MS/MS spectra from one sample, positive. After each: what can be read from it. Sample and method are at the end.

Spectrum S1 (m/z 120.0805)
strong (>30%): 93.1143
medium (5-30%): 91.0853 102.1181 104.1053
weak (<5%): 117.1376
Best ion formula, uncertain: C8H10N+. A better scan would help confirm this. Some main peaks are unassigned, so the spectrum may be mixed. It comes off at 476 s.

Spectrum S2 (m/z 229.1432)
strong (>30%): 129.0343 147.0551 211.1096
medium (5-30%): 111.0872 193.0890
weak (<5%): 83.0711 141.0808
Best ion formula, uncertain: C12H21O4+. A better scan would help confirm this. Some main peaks are unassigned, so the spectrum may be mixed. It comes off at 476 s.

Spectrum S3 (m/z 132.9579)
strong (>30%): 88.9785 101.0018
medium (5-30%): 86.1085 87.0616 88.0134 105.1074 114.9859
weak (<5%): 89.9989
Reads as inorganic or metal-containing ion. A better scan would help confirm this. It comes off at 478 s.

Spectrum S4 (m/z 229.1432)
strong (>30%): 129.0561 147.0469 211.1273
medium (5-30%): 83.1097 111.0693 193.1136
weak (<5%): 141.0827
Best ion formula, uncertain: C12H21O4+. A better scan would help confirm this. Some main peaks are unassigned, so the spectrum may be mixed. It comes off at 479 s.

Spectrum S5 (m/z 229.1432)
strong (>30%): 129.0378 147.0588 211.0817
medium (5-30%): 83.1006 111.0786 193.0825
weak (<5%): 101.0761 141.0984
Best ion formula, uncertain: C12H21O4+. A better scan would help confirm this. Some main peaks are unassigned, so the spectrum may be mixed. It comes off at 480 s.

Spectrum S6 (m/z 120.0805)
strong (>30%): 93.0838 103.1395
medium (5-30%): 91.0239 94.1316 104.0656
Best ion formula, uncertain: C8H10N+. A better scan would help confirm this. Some main peaks are unassigned, so the spectrum may be mixed. It comes off at 482 s.

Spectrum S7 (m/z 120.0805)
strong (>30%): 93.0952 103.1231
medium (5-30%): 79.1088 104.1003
Best ion formula, uncertain: C8H10N+. A better scan would help confirm this. Some main peaks are unassigned, so the spectrum may be mixed. It comes off at 485 s.

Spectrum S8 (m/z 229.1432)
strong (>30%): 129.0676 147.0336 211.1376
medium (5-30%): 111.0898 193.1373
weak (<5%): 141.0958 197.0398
Composition C12H21O4+; not identified further. A better scan would help confirm this. Some main peaks are unassigned, so the spectrum may be mixed. It comes off at 486 s.

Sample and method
Organism: Homo sapiens
MS platform: LTQ Orbitrap Velos (Thermo Scientific)
Material: maternal plasma
Title: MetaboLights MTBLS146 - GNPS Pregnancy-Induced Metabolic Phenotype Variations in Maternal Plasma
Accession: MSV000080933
